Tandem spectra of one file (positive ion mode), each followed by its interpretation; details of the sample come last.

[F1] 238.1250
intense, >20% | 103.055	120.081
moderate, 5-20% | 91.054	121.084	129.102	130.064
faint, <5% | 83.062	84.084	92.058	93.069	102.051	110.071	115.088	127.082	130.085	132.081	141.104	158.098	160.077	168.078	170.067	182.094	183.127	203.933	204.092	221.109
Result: Small ions: 120.081 C8H10N+, 91.054 C7H7+. It comes off at 1.4 min.

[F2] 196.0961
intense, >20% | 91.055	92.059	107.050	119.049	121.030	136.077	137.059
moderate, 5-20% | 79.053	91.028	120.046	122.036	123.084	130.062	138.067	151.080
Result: The ion is C10H14NO3+. A better scan would help confirm this. It comes off at 1.7 min.

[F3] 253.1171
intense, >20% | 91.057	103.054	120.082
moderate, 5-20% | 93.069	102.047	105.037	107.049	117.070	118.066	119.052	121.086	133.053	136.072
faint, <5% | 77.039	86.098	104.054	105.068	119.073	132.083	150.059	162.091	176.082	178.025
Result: [M+H]+ of C12H16N2O4; a weak lead is H-Phe-Ser-OH, NC(Cc1ccccc1)C(=O)NC(CO)C(=O)O or something close to it. Class: Carboxylic acids and derivatives. It comes off at 1.7 min.
Structure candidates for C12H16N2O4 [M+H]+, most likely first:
0.70 H-Phe-Ser-OH, NC(Cc1ccccc1)C(=O)NC(CO)C(=O)O
0.30 something else
Peak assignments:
162.091 C10H12NO+ (loss of C2H5NO3)
120.082 C8H10N+
118.066 C8H8N+
117.070 C9H9+
107.049 C7H7O+
103.054 C8H7+
77.039 C6H5+

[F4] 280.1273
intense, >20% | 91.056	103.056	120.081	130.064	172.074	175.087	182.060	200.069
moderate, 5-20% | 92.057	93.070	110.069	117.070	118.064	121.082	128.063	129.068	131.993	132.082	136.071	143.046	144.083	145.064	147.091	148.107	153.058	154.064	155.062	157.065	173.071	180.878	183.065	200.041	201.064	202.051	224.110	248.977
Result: Tentative composition C13H18N3O4+. A better scan would help confirm this. It comes off at 1.8 min.

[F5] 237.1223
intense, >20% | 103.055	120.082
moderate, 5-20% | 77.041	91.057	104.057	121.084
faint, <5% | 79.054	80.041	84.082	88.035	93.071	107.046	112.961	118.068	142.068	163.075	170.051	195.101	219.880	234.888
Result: The ion is C12H17N2O3+. It comes off at 2.1 min.

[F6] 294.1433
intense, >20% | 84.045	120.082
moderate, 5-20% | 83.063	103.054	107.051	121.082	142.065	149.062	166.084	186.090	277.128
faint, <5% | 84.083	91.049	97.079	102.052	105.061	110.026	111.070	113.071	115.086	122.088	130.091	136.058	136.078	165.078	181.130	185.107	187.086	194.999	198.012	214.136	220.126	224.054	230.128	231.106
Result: Likely formula C14H19N3O4 ([M+H]+, ion C14H20N3O4+). Class: Carboxylic acids and derivatives. A better scan would help confirm this. It comes off at 2.1 min.
Structure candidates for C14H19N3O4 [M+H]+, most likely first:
0.38 Gln-Phe, NC(=O)CCC(N)C(=O)NC(Cc1ccccc1)C(=O)O
0.62 something else
Peak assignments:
230.128 C13H16N3O+ (loss of CH2O2 + H2O)
185.107 C12H13N2+
142.065 C10H8N+
120.082 C8H10N+
103.054 C8H7+
91.049 C2H7N2O2+
84.045 C4H6NO+

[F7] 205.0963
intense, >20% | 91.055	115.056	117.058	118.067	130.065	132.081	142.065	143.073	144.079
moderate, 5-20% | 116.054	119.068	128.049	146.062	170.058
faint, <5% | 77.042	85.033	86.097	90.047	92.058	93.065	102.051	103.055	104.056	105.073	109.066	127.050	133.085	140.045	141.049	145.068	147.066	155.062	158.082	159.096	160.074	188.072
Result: The ion is C11H13N2O2+. A better scan would help confirm this. It comes off at 2.2 min.

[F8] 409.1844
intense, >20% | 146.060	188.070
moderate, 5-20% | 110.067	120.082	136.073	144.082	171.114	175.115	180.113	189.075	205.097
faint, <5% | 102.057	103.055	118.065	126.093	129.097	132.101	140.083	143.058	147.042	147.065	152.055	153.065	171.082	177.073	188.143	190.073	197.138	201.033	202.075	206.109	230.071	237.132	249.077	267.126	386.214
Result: Likely formula C22H24N4O4 ([M+H]+, ion C22H25N4O4+). It comes off at 2.3 min.
Peak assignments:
205.097 C11H13N2O2+
188.070 C9H8N4O+•
180.113 C9H14N3O+
146.060 C9H8NO+
140.083 C6H10N3O+
103.055 C8H7+

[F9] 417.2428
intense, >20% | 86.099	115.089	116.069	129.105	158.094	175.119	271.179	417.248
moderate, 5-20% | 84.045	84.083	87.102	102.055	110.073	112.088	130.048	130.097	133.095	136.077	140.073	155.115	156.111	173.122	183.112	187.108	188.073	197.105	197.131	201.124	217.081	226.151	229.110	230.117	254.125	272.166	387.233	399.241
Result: Likely formula C17H32N6O6 ([M+H]+, ion C17H33N6O6+). Class: Polypeptides. It comes off at 2.3 min.
Peak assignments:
417.248 C17H33N6O6+ precursor
254.125 C10H16N5O3+
230.117 C14H16NO2+
226.151 C6H20N5O4+
217.081 C8H13N2O5+
201.124 C9H17N2O3+
197.105 C10H15NO3+•
187.108 C8H15N2O3+
183.112 C7H13N5O+•
175.119 C6H15N4O2+
130.097 C5H12N3O+
102.055 C4H8NO2+
84.045 C4H6NO+

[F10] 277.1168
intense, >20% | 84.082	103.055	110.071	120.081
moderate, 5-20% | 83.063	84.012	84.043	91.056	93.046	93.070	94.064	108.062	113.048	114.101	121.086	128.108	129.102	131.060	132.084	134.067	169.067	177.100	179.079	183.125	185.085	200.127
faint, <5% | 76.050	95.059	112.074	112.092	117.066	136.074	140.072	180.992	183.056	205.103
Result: Likely formula C14H16N2O4 ([M+H]+, ion C14H17N2O4+). Class: Carboxylic acids and derivatives. It comes off at 2.5 min.
Peak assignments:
183.056 C11H7N2O+ (loss of C3H10O3)
140.072 C7H10NO2+
131.060 C8H7N2+
129.102 C6H13N2O+
120.081 C8H10N+
117.066 C4H9N2O2+
103.055 C8H7+
93.070 C7H9+

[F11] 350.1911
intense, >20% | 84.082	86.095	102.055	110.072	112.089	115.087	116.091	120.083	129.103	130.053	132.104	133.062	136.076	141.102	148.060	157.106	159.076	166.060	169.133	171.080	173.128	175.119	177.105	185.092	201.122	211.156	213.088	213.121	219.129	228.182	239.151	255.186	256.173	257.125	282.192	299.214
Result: Small ions: 159.076 C6H11N2O3+, 136.076 C8H10NO+, 129.103 C6H13N2O+, 115.087 C5H11N2O+, 102.055 C4H8NO2+. It comes off at 2.5 min.

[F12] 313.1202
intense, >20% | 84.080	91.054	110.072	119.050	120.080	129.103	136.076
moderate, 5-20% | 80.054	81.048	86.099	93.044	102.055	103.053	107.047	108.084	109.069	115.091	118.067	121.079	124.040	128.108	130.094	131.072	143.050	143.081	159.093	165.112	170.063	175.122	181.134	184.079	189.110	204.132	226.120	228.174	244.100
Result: Tentative composition C14H21N2O4S+. Class: Carboxylic acids and derivatives. It comes off at 2.5 min.
Structure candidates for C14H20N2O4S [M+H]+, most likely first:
0.30 Tyr-Met, CSCCC(NC(=O)C(N)Cc1ccc(O)cc1)C(=O)O
0.04 Methionyl-tyrosine, CSCCC(N)C(=O)NC(Cc1ccc(O)cc1)C(=O)O
0.66 something else
Peak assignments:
244.100 C11H18NO3S+ (loss of C3H3NO)
184.079 C9H14NOS+
181.134 C10H17N2O+
175.122 C11H15N2+
170.063 C8H12NOS+
165.112 C7H17O4+
143.081 C6H11N2O2+
143.050 C10H7O+
136.076 C8H10NO+
131.072 C9H9N+•
128.108 C7H14NO+
124.040 C6H6NO2+
121.079 C4H13N2S+
120.080 C8H10N+
103.053 C8H7+
102.055 C4H8NO2+
91.054 C7H7+
84.080 C5H10N+

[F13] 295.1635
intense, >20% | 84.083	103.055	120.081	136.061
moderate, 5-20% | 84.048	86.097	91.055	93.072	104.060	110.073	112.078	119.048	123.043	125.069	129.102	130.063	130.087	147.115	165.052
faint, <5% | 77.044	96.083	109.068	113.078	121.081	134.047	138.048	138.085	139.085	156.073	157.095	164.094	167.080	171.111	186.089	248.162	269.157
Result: Tentative composition C15H23N2O4+. It comes off at 2.5 min.
Structure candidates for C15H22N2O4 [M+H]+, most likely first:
0.07 H-Leu-Tyr-OH, CC(C)CC(N)C(=O)NC(Cc1ccc(O)cc1)C(=O)O
0.05 2-(6-aminohexanoylamino)-3-(4-hydroxyphenyl)propanoic acid, NCCCCCC(=O)NC(Cc1ccc(O)cc1)C(=O)O
0.88 something else
Peak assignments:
136.061 C4H10NO4+
130.087 C6H12NO2+
129.102 C6H13N2O+
123.043 C7H7O2+
120.081 C8H10N+
91.055 C7H7+
86.097 C5H12N+

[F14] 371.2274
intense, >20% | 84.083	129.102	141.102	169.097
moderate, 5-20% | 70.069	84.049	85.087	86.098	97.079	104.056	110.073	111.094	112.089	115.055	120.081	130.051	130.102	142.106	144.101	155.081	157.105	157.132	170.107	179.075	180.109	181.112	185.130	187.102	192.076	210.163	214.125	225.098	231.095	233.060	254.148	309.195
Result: Tentative composition C17H31N4O5+. It comes off at 2.5 min.
Peak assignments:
225.098 C9H13N4O3+
192.076 C9H10N3O2+
169.097 C8H13N2O2+
155.081 C7H11N2O2+
144.101 C7H14NO2+
141.102 C7H13N2O+
129.102 C6H13N2O+
120.081 C8H10N+
115.055 C9H7+

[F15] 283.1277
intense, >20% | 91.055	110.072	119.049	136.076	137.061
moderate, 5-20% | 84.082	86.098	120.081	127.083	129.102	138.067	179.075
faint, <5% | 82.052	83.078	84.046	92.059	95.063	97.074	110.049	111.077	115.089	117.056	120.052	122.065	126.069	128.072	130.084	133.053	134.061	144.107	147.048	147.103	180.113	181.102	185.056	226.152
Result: Likely formula C13H18N2O5 ([M+H]+, ion C13H19N2O5+). Class: Carboxylic acids and derivatives. It comes off at 2.6 min.
Structure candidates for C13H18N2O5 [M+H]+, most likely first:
0.06 NC(CCC(=O)NCCc1ccc(O)c(O)c1)C(=O)O
0.05 tyrosylthreonine, CC(O)C(NC(=O)C(N)Cc1ccc(O)cc1)C(=O)O
0.89 something else
Peak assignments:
185.056 C7H9N2O4+ (loss of C6H10O)
138.067 C8H10O2+•
136.076 C8H10NO+
129.102 C6H13N2O+
120.081 C8H10N+
119.049 C8H7O+
84.082 C5H10N+

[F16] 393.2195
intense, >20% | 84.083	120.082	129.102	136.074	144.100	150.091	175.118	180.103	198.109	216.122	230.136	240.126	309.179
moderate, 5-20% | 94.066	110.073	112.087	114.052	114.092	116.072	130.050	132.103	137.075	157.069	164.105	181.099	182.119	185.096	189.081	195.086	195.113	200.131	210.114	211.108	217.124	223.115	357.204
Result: Tentative composition C17H33N2O8+. A better scan would help confirm this. It comes off at 2.6 min.

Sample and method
Species: Mus musculus
Mass spectrometer: maXis 4G
Preparation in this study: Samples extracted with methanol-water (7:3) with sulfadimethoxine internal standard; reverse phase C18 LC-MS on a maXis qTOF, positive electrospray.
Extract: methanol-water (7:3)
Treatment: glycocholic acid gavage
Material: stomach
Title: Bile acids gavage experiment
